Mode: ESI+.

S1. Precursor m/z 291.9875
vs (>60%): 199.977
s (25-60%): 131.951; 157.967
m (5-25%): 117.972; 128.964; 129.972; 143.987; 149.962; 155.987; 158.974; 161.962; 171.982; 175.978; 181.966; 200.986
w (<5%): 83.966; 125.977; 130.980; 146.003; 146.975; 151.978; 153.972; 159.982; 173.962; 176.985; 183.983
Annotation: Reads as inorganic or metal-containing ion. Estimated probability 0.65. RT = 0.9 min

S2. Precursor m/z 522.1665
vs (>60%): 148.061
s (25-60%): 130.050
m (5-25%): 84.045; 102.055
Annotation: No confident match or formula. RT = 0.7 min

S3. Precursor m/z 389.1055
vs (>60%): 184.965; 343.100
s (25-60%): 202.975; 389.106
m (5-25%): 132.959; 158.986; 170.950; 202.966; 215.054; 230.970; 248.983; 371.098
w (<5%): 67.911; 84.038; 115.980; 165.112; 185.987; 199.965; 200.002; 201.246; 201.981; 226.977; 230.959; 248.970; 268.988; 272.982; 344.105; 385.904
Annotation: Tentative composition C14H22NaO11+. This ion alone may not settle the call. Much of the strong signal is not assigned to this ion. RT = 1.0 min

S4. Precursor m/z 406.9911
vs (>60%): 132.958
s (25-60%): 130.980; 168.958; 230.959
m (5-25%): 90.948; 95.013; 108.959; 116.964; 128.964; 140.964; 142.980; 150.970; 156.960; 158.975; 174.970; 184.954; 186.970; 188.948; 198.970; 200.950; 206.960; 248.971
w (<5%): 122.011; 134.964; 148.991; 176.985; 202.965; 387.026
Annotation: Reads as inorganic or metal-containing ion. Estimated probability 0.80. RT = 1.0 min

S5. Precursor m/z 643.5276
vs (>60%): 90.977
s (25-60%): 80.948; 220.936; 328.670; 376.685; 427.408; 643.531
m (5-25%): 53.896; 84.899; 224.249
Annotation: Reads as inorganic or metal-containing ion. Estimated probability 0.65. RT = 11.3 min

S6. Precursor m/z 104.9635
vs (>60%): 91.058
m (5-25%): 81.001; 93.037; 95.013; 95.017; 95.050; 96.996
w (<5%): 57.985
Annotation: No confident match or formula. RT = 6.8 min

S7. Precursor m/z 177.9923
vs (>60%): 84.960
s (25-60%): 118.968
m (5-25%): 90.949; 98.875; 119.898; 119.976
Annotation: Reads as inorganic or metal-containing ion. Estimated probability 0.80. RT = 7.0 min

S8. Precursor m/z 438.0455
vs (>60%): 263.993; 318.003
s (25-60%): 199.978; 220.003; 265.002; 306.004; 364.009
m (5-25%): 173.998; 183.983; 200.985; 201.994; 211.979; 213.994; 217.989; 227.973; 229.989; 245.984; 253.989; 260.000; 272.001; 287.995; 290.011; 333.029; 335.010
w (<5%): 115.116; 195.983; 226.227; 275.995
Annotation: Precursor loses C5H8O4 to 306.004. Ranked ion formulas (unconfirmed): C13H16N3O12S+ (score 0.28, explains 95%). RT = 0.9 min

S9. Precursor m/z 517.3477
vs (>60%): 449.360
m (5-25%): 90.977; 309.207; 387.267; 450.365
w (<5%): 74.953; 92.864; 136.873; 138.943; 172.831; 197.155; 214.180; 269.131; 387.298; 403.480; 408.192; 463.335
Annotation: Ranked ion formulas (unconfirmed): C28H54O4PS+ (score 0.09, explains 63%). RT = 10.7 min

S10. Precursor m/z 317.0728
vs (>60%): 88.040 [C3H6NO2+]; 159.041 [C5H7N2O4+]
m (5-25%): 65.032; 85.016; 168.166
Annotation: C10H13N4O8+; most likely C5H6N2O4 as [2M+H]+. No structure assigned. This ion alone may not settle the call. Estimated probability 0.88. RT = 1.0 min

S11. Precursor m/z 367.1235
vs (>60%): 95.050 [C6H7O+]; 111.044 [C6H7O2+]; 129.055 [C6H9O3+]
s (25-60%): 83.050 [C5H7O+]; 139.039 [C7H7O3+]; 147.066 [C6H11O4+]
m (5-25%): 69.017; 93.034 [C6H5O+]; 121.029 [C7H5O2+]; 157.051 [C7H9O4+]; 182.932; 194.026; 247.214; 278.295; 334.891
w (<5%): 66.080
Annotation: Tentative composition C14H23O11+. Estimated probability 0.84. RT = 1.0 min.
Structure candidates for C14H22O11 [M+H]+, most likely first: O=C(OC(=O)C1(O)CC(O)C(O)C(O)C1)C1(O)CC(O)C(O)C(O)C1 (0.16); not listed (0.84)

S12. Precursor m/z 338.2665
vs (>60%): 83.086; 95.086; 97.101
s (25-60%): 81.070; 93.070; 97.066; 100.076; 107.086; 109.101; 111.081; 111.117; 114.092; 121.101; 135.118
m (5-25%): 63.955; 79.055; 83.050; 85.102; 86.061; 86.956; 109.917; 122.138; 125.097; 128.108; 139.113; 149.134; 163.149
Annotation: No annotation. RT = 10.7 min

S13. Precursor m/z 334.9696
vs (>60%): 132.958
m (5-25%): 90.948; 120.038; 130.980; 150.970 [C3H6Cl2NaO+]; 170.869; 174.970 [C5H6Cl2NaO+]; 184.955 [C6H4Cl2NaO+]; 188.949 [C5H4Cl2NaO2+]; 202.774; 213.865; 332.923
Annotation: Tentative composition C10H10Cl2NaO7+. Estimated probability 0.60. RT = 1.1 min

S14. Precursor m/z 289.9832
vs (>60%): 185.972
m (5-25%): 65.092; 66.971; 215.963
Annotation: Reads as inorganic or metal-containing ion. Estimated probability 0.65. RT = 1.0 min

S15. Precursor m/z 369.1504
vs (>60%): 84.045 [C4H6NO+]; 130.050 [C5H8NO3+]; 138.055 [C7H8NO2+]; 148.061 [C5H10NO4+]
s (25-60%): 102.055 [C4H8NO2+]; 168.065
m (5-25%): 126.056 [C6H8NO2+]; 144.067 [C6H10NO3+]; 186.077 [C8H12NO4+]; 204.087 [C8H14NO5+]
w (<5%): 122.151; 133.118; 250.210; 290.909; 295.003
Annotation: Tentative composition C13H25N2O10+. Estimated probability 0.50. RT = 0.8 min

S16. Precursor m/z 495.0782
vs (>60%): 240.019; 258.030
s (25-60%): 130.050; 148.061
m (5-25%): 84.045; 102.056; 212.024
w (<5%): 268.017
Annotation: Unknown. RT = 0.7 min

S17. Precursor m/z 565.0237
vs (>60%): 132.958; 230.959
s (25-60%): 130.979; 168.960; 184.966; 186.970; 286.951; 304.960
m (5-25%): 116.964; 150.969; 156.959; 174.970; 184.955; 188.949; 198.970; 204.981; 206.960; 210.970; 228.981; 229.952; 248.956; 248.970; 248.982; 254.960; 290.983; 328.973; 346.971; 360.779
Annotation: Reads as inorganic or metal-containing ion. Estimated probability 0.65. RT = 1.0 min

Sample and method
MS platform: Thermo Fusion
Sample metadata: material: metabolite standards; run type: standard
Project: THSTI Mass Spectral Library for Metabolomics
Tags: metabolomics, standards
